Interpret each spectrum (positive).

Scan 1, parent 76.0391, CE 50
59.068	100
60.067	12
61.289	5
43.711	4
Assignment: Tentative composition C2H6NO2+. A better scan would help confirm this. The spectrum may be mixed. tR 410 s.

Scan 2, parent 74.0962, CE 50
74.096	100	precursor
46.065	12	C2H8N+ loss of C2H4
56.049	1
Assignment: Ion formula C4H12N+; adduct and structure open. Class: Organonitrogen compounds. tR 411 s.

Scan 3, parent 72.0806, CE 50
72.081	100	precursor
55.054	83	C4H7+ loss of NH3
57.057	10
44.049	2
Assignment: Ion formula C4H10N+; adduct and structure open. tR 411 s.

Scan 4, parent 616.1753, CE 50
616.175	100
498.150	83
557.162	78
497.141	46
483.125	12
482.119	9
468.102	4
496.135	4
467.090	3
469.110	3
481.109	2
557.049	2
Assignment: Candidate ion formulas, none certain: C35H29F3NO4S+, score 0.23. tR 411 s.

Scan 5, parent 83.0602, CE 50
42.034	100	C2H4N+ loss of C2H3N
83.060	22	precursor
77.798	3
65.201	3
47.399	2
Assignment: Ion formula C4H7N2+; adduct and structure open. A better scan would help confirm this. tR 411 s.

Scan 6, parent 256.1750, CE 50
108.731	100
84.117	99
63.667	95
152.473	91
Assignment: Tentative composition C10H26NO6+. Another ion of the same compound would help confirm this. Much of the strong signal is not assigned to this ion. tR 411 s.

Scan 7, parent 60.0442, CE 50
60.044	100	precursor
43.018	38	C2H3O+ loss of NH3
42.034	2	C2H4N+ loss of H2O
40.031	1
Assignment: Ion formula C2H6NO+; adduct and structure open. tR 411 s.

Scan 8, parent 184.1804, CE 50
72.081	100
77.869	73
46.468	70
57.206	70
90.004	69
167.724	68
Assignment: Ion formula C10H22N3+; adduct and structure open. A better scan would help confirm this. Much of the strong signal is not assigned to this ion. tR 411 s.

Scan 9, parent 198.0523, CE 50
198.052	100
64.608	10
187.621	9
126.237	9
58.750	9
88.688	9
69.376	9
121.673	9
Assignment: Ion formula C7H13KNO3+; adduct and structure open. Another ion of the same compound would help confirm this. tR 412 s.

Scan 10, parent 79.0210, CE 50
79.021	100	precursor
63.998	26
61.011	9	C2H5S+ loss of H2O
Assignment: C2H6OS, seen as [M+H]+; assigned to Dimethyl sulfoxide, C[S+](C)[O-]. tR 412 s.
Chance of each structure for C2H6OS [M+H]+: 90% Dimethyl sulfoxide, C[S+](C)[O-]; 10% other

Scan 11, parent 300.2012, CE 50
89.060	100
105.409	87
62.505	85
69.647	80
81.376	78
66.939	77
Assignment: Tentative composition C12H30NO7+. Another ion of the same compound would help confirm this. Much of the strong signal is not assigned to this ion. tR 412 s.

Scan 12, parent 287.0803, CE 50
177.067	100	C7H14O3P+
97.005	46	CH6O3P+
81.070	43	C6H9+
58.157	30
60.573	28
50.234	28
113.307	28
111.694	28
60.868	26
Assignment: Tentatively CCC1(COP(C)(=O)OC)COP(C)(=O)OC1 or a related isomer (C9H20O6P2, [M+H]+). Class: Organooxygen compounds. tR 412 s.
Chance of each structure for C9H20O6P2 [M+H]+: 45% CCC1(COP(C)(=O)OC)COP(C)(=O)OC1; 55% other

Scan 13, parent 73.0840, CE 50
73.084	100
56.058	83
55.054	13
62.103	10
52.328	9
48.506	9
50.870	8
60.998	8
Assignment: Ion formula C4H10N+; adduct and structure open. The selected precursor is its M+1 isotope peak. tR 413 s.

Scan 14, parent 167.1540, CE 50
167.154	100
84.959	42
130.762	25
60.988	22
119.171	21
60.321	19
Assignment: Tentative composition C10H19N2+. Another ion of the same compound would help confirm this. Much of the strong signal is not assigned to this ion. The spectrum may be mixed. tR 413 s.

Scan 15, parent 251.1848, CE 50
59.049	100	C3H7O+
94.763	67
Assignment: Tentative composition C12H27O5+. A better scan would help confirm this. The spectrum may be mixed. tR 413 s.
Chance of each structure for C12H26O5 [M+H]+: 22% Tetrapropylene glycol, CC(O)COC(C)COC(C)COC(C)CO; 3% CC(O)COC(C)COCC(C)OCC(C)O; 75% other

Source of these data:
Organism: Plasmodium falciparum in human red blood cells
Mass spectrometer: Thermo Orbitrap Exploris 240
Strain: PfD7-GFP
Health: infected
Material: red blood cells
Dose: 41 µM
Time: 12 h
Run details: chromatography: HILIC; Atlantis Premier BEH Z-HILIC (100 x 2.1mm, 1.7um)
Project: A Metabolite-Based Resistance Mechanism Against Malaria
